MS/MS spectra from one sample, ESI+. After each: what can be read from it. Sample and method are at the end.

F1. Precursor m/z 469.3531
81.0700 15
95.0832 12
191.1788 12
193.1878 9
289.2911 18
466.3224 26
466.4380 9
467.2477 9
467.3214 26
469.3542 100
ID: Neutral losses: C6H12O6 to 289.2911. Fragments with one fitting formula: 81.0700 C6H9+. Retention time: 7.9 min.

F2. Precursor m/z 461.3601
81.0681 8
83.0854 10 C6H11+
97.1005 10 C7H13+
133.0845 10
151.0774 8
165.0909 89 C10H13O2+
297.2796 10 C19H37O2+
309.2773 100 C20H37O2+
310.2825 18
413.3381 12 C28H45O2+
ID: Ion C29H49O4+, likely [M+H]+ of C29H48O4; structure open. A better scan would help confirm this. Estimated probability 0.73. Retention time: 7.9 min.
Structure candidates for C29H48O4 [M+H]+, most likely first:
  13'-carboxy-alpha-tocopherol, Cc1c(C)c2c(c(C)c1O)CCC(C)(CCCC(C)CCCC(C)CCCC(C)C(=O)O)O2 (0.15)
  2-(2-phenylmethoxyethoxy)ethyl (Z)-octadec-9-enoate, CCCCCCCCC=CCCCCCCCC(=O)OCCOCCOCc1ccccc1 (0.14)
  Cc1c(C)c2c(c(C)c1OCCCCC(=O)O)CCC(C)(CCCC(C)CCCC(C)C)O2 (0.03)
  not listed (0.68)

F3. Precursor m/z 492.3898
89.0588 25
133.0849 19
171.1386 84 C10H19O2+
177.1107 12
199.1695 72 C12H23O2+
227.2015 14 C14H27O2+
283.2649 10
297.2791 25 C19H37O2+
311.2954 100 C20H39O2+
312.2997 21
ID: Likely 2-[2-[2-(2-octadecanoyloxyethoxy)ethoxy]ethoxy]acetic acid, CCCCCCCCCCCCCCCCCC(=O)OCCOCCOCCOCC(=O)O or a close isomer (C26H50O7, [M+NH4]+). A better scan would help confirm this. Estimated probability 0.70. Retention time: 8.0 min.
Structure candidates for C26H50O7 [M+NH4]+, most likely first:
  2-[2-[2-(2-octadecanoyloxyethoxy)ethoxy]ethoxy]acetic acid, CCCCCCCCCCCCCCCCCC(=O)OCCOCCOCCOCC(=O)O (0.70)
  not listed (0.30)

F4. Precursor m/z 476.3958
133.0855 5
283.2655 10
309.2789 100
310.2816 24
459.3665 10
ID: The ion is C26H54NO6+. Some main peaks are unassigned, so the spectrum may be mixed. Retention time: 7.8 min.

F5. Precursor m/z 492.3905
89.0590 18
171.1371 100 C10H19O2+
199.1682 68 C12H23O2+
200.1785 12
227.2010 17 C14H27O2+
283.2647 35
297.2794 69 C19H37O2+
298.2827 14
311.2886 18
490.3177 15
ID: [M+NH4]+ of C26H50O7; a weak lead is 2-[2-[2-(2-octadecanoyloxyethoxy)ethoxy]ethoxy]acetic acid, CCCCCCCCCCCCCCCCCC(=O)OCCOCCOCCOCC(=O)O or something close to it. A better scan would help confirm this. Estimated probability 0.67. Retention time: 8.0 min.
Structure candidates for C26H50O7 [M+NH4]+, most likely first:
  2-[2-[2-(2-octadecanoyloxyethoxy)ethoxy]ethoxy]acetic acid, CCCCCCCCCCCCCCCCCC(=O)OCCOCCOCCOCC(=O)O (0.67)
  not listed (0.33)

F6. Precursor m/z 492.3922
89.0574 18
171.1370 100 C10H19O2+
172.1404 16
199.1688 98 C12H23O2+
227.2007 18 C14H27O2+
283.2582 28
284.2705 10
297.2773 78 C19H37O2+
298.2856 17
311.2906 23
ID: Ion formula probably C26H54NO7+. A better scan would help confirm this. Estimated probability 0.66. Retention time: 8.0 min.
Structure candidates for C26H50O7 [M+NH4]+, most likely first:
  2-[2-[2-(2-octadecanoyloxyethoxy)ethoxy]ethoxy]acetic acid, CCCCCCCCCCCCCCCCCC(=O)OCCOCCOCCOCC(=O)O (0.48)
  not listed (0.52)

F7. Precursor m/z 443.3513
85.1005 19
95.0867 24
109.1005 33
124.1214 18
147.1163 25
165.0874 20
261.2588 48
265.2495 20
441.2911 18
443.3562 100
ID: Candidate ion formulas, none certain: C29H47O3+ (43% of fragment height). If C29H47O3+: assigned ions: 261.2588 C19H33+, 147.1163 C11H15+, 109.1005 C8H13+, 85.1005 C6H13+. Retention time: 7.9 min.

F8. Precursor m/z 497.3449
87.0432 2 C4H7O2+
89.0594 3
171.1381 4 C10H19O2+
177.1165 3
227.1995 5 C14H27O2+
283.2667 3
311.2956 9 C20H39O2+
312.2968 2
495.3239 3
497.3472 100 precursor
ID: Ion formula probably C28H49O7+. A better scan would help confirm this. Estimated probability 0.65. Retention time: 8.0 min.

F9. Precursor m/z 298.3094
84.0799 5 C5H10N+
256.2635 100 C16H34NO+
257.2684 22
298.3120 48 precursor
ID: Ion C19H40NO+, likely [M+H]+ of C19H39NO; structure open. Likely class: Fatty Acyls. A better scan would help confirm this. Estimated probability 0.91. Retention time: 8.0 min.
Structure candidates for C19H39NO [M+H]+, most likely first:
  Hexadecanoic acid propylamide, CCCCCCCCCCCCCCCC(=O)NCCC (0.20)
  N,N-dimethylheptadecanamide, CCCCCCCCCCCCCCCCC(=O)N(C)C (0.10)
  not listed (0.70)

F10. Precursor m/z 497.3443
87.0434 4 C4H7O2+
89.0595 8
133.0854 9
171.1380 3 C10H19O2+
177.1115 4
221.1410 3
311.2946 33 C20H39O2+
312.2965 6
495.3188 3
497.3460 100 precursor
ID: Ion formula probably C26H50NaO7+. Estimated probability 0.57. Retention time: 8.0 min.

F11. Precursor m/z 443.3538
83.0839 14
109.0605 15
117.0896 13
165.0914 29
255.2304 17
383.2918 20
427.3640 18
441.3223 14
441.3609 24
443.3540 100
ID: Ion formula probably C29H47O3+. A better scan would help confirm this. Retention time: 7.9 min.

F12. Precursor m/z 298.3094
256.2641 100 C16H34NO+
257.2674 19
298.3098 74
ID: Ion C19H40NO+, likely [M+H]+ of C19H39NO; structure open. Likely class: Fatty Acyls. A better scan would help confirm this. Estimated probability 0.90. Retention time: 8.0 min.
Structure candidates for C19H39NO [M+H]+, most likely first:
  Hexadecanoic acid propylamide, CCCCCCCCCCCCCCCC(=O)NCCC (0.20)
  N,N-dimethylheptadecanamide, CCCCCCCCCCCCCCCCC(=O)N(C)C (0.10)
  not listed (0.70)

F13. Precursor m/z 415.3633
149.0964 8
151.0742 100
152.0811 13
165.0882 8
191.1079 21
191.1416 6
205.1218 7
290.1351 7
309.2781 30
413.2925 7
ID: Fragments with one fitting formula: 152.0811 C7H10N3O+, 149.0964 C10H13O+. Retention time: 7.9 min.

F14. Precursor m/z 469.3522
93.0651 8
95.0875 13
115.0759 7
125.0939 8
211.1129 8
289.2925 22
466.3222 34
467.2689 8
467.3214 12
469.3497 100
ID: Ion formula probably C27H49O6+. A better scan would help confirm this. Retention time: 7.9 min.

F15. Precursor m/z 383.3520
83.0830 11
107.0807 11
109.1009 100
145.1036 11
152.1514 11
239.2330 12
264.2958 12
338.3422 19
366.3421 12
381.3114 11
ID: The ion is C24H47O3+. Retention time: 7.9 min.

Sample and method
Source: Homo sapiens
Acquired on: maXis
Study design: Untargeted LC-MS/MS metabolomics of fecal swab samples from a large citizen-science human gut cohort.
Material: feces
Extract: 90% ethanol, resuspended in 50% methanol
Title: AmericanGut3K dataset
MassIVE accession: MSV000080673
